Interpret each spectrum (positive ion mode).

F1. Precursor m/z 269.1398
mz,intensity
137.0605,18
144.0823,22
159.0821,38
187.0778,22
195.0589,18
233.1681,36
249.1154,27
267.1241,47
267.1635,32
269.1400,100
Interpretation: Ion formula probably C14H21O5+. This ion alone may not settle the call. tR 2.7 min.

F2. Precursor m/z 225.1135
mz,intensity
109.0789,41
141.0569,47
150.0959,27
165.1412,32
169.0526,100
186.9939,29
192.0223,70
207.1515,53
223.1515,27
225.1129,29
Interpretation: Precursor loses C4H8 to 169.0526. Fragments with one fitting formula: 109.0789 C6H9N2+. tR 2.9 min.

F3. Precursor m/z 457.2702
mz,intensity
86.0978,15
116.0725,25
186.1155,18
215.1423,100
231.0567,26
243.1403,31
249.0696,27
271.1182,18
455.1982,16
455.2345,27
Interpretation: Likely formula C21H36N4O7 ([M+H]+, ion C21H37N4O7+). Class: Carboxylic acids and derivatives. A better scan would help confirm this. tR 2.9 min.
Chance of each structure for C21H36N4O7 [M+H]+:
CCC(C)C(NC(=O)C(N)CCC(=O)O)C(=O)NC(C(=O)N1CCCC1C(=O)O)C(C)C (in silico): 6%
CC(C)CC(NC(=O)C(N)CCC(=O)O)C(=O)NC(C(=O)N1CCCC1C(=O)O)C(C)C (in silico): 5%
other: 89%
Assigned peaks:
86.0978 C5H12N+
116.0725 C5H10NO2+
186.1155 C9H16NO3+
215.1423 C10H19N2O3+
243.1403 C16H19O2+
271.1182 C13H19O6+

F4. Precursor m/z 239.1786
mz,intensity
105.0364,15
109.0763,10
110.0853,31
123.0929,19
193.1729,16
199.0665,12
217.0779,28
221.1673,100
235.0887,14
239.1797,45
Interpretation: Likely formula C13H22N2O2 ([M+H]+, ion C13H23N2O2+). tR 3.1 min.
Assigned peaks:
109.0763 C6H9N2+
123.0929 C7H11N2+
193.1729 C12H21N2+ (loss of CH2O2)
221.1673 C13H21N2O+ (loss of H2O)
239.1797 C13H23N2O2+ precursor

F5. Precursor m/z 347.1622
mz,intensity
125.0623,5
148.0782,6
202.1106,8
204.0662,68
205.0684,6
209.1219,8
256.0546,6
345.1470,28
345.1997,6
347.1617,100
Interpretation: Ranked ion formulas (unconfirmed): C18H23N2O5+, score 0.41. tR 3.1 min.

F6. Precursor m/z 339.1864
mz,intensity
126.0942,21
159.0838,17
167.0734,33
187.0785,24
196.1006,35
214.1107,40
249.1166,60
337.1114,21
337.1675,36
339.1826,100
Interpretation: Fragments with one fitting formula: 126.0942 C7H12NO+. tR 3.2 min.

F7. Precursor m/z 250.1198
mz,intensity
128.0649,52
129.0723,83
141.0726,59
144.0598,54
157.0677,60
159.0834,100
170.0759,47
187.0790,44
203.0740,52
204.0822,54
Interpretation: Ranked ion formulas (unconfirmed): C12H16N3O3+, score 0.66. If right, neutral C12H15N3O3, [M+H]+. Assuming C12H16N3O3+: fragment formulas: 159.0834 C11H11O+, 157.0677 C11H9O+, 141.0726 C11H9+, 129.0723 C10H9+. tR 3.3 min.

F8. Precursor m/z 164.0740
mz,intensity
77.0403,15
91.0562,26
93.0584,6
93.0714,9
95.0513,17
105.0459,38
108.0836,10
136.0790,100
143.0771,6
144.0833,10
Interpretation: Precursor loses CO to 136.0790. Fragments with one fitting formula: 108.0836 C7H10N+, 93.0714 C7H9+. tR 3.4 min.

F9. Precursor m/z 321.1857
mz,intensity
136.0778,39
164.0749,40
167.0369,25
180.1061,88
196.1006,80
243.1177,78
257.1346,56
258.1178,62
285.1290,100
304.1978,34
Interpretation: No annotation. tR 3.5 min.

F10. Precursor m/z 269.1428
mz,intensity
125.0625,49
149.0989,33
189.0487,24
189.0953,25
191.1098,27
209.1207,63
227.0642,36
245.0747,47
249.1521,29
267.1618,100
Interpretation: Fragments with one fitting formula: 125.0625 C7H9O2+. tR 3.5 min.

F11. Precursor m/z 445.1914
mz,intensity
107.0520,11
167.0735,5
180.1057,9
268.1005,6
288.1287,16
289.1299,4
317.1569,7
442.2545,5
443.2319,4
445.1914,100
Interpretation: Ranked ion formulas (unconfirmed): C22H29N4O4S+, score 0.09. tR 3.6 min.

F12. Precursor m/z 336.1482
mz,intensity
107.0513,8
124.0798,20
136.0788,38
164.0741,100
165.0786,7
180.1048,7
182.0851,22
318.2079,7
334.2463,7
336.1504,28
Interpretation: Ranked ion formulas (unconfirmed): C14H26NO6S+, score 0.24. tR 3.6 min.

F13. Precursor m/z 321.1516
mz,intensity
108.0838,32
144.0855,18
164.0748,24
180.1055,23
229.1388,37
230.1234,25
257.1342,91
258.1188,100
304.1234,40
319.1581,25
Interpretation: No confident match or formula. tR 3.6 min.

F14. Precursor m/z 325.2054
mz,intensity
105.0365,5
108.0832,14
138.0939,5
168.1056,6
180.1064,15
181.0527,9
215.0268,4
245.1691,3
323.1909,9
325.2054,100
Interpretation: Fragments with one fitting formula: 108.0832 C7H10N+. tR 3.7 min.

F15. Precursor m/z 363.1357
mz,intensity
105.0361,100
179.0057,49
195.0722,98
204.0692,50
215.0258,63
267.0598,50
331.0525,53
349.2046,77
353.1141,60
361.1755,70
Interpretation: No confident match or formula. tR 3.7 min.

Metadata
Species: Homo sapiens
Instrument: impact
Run details: clinical group: type 1 diabetes; method: C18 reverse phase, positive ESI, Bruker Maxis Impact; extract: methanol-water (1:1); material: feces
Dataset: SEED Grants - - Fecal
MassIVE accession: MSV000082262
